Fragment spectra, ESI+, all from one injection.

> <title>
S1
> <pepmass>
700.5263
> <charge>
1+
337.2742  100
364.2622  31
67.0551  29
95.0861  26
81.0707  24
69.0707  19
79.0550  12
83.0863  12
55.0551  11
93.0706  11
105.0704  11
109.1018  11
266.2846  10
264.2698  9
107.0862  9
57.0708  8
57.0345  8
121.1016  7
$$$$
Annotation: Composition C39H75NO7P+; not identified further. Class: Glycerophospholipids. Confidence 1.00. Observed at 4.0 min.
Peak assignments: 55.0551: C4H7+ | 57.0345: C3H5O+ | 57.0708: C4H9+ | 67.0551: C5H7+ | 69.0707: C5H9+ | 79.0550: C6H7+ | 81.0707: C6H9+ | 83.0863: C6H11+ | 93.0706: C7H9+ | 95.0861: C7H11+ | 105.0704: C8H9+ | 107.0862: C8H11+ | 109.1018: C8H13+ | 121.1016: C9H13+ | 264.2698: C18H34N+ | 364.2622: C18H39NO4P+

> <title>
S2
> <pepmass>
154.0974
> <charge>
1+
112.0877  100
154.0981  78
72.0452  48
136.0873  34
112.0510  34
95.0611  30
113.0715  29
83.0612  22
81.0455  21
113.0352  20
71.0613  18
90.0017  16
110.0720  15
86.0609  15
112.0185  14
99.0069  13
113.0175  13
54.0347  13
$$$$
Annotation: [M+H]+ of C7H11N3O; best candidate, uncertain: N-Acetylhistamine, CC(=O)NCCc1c[nH]cn1. Confidence 0.60. Observed at 4.2 min.
Peak assignments: 54.0347: C3H4N+ | 71.0613: C3H7N2+ | 72.0452: C3H6NO+ | 81.0455: C4H5N2+ | 83.0612: C4H7N2+ | 86.0609: C4H8NO+ | 95.0611: C5H7N2+ | 110.0720: C5H8N3+ | 112.0510: C4H6N3O+ | 112.0877: C5H10N3+ | 113.0715: C5H9N2O+ | 136.0873: C7H10N3+ | 154.0981: C7H12N3O+ precursor
Candidates for C7H11N3O [M+H]+, with the chance of each: N-Acetylhistamine, CC(=O)NCCc1c[nH]cn1 60% | something else 40%

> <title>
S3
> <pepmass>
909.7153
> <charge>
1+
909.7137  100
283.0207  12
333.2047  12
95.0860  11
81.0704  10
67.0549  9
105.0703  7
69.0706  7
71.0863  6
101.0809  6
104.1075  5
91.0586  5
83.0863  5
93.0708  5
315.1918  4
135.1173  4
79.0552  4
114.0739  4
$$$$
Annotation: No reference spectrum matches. No confident formula. By mass alone: 135.1173 C10H15+, 105.0703 C8H9+, 104.1075 C5H14NO+, 95.0860 C7H11+, 93.0708 C7H9+, 83.0863 C6H11+, 81.0704 C6H9+, 79.0552 C6H7+, 71.0863 C5H11+, 69.0706 C5H9+, 67.0549 C5H7+. Commonly read as 104.1075 (choline), though other structures fit. Observed at 4.7 min.

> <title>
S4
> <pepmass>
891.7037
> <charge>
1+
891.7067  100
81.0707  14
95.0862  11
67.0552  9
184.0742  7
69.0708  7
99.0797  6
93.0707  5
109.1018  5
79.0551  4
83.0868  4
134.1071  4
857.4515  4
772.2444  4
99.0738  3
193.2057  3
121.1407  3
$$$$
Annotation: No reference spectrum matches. No confident formula. By mass alone: 109.1018 C8H13+, 95.0862 C7H11+, 93.0707 C7H9+, 81.0707 C6H9+, 79.0551 C6H7+, 69.0708 C5H9+, 67.0552 C5H7+. Observed at 4.4 min.

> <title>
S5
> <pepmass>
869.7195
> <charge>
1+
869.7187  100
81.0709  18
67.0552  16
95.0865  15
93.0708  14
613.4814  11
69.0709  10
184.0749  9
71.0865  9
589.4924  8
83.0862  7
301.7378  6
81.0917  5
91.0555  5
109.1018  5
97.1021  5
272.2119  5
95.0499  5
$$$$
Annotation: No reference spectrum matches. No confident formula. By mass alone: 109.1018 C8H13+, 97.1021 C7H13+, 95.0865 C7H11+, 95.0499 C6H7O+, 93.0708 C7H9+, 91.0555 C7H7+, 83.0862 C6H11+, 81.0709 C6H9+, 71.0865 C5H11+, 69.0709 C5H9+, 67.0552 C5H7+. Commonly read as 91.0555 (benzyl or tropylium), though other structures fit. Observed at 4.6 min.

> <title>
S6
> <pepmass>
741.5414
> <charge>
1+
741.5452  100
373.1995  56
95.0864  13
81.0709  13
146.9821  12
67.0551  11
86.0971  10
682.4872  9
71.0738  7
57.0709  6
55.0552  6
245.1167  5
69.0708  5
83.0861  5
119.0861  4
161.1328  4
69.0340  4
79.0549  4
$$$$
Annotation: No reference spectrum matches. No confident formula. By mass alone: 161.1328 C12H17+, 119.0861 C9H11+, 95.0864 C7H11+, 86.0971 C5H12N+, 83.0861 C6H11+, 81.0709 C6H9+, 79.0549 C6H7+, 69.0708 C5H9+, 69.0340 C4H5O+, 67.0551 C5H7+, 57.0709 C4H9+, 55.0552 C4H7+. Commonly read as 86.0971 (leucine or isoleucine immonium), though other structures fit. Observed at 4.7 min.

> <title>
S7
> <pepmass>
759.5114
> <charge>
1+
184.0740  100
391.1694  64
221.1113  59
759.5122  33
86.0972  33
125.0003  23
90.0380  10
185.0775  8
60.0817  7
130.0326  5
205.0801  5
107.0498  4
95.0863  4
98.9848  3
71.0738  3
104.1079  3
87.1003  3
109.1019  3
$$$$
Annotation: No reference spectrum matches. No confident formula. By mass alone: 86.0972 C5H12N+, 60.0817 C3H10N+. Observed at 3.7 min.

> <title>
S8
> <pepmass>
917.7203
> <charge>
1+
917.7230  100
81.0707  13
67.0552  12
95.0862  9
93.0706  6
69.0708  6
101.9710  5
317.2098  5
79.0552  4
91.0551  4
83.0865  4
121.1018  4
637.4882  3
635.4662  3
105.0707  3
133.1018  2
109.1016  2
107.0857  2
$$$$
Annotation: Best ion formula, uncertain: C57H98NaO7+. Observed at 4.6 min.
Peak assignments: 67.0552: C5H7+ | 69.0708: C5H9+ | 79.0552: C6H7+ | 81.0707: C6H9+ | 83.0865: C6H11+ | 91.0551: C7H7+ | 93.0706: C7H9+ | 95.0862: C7H11+ | 105.0707: C8H9+ | 107.0857: C8H11+ | 109.1016: C8H13+ | 121.1018: C9H13+ | 133.1018: C10H13+ | 317.2098: C18H30NaO3+ | 635.4662: C39H64NaO5+ | 637.4882: C41H65O5+ | 917.7230: C57H98NaO7+ precursor

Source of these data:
MS platform: Q Exactive Plus
Preparation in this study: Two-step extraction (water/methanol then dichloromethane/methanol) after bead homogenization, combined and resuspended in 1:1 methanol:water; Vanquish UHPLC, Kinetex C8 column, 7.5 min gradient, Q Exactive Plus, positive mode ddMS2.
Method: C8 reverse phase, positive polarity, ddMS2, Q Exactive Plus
Run type: pooled QC
Dataset: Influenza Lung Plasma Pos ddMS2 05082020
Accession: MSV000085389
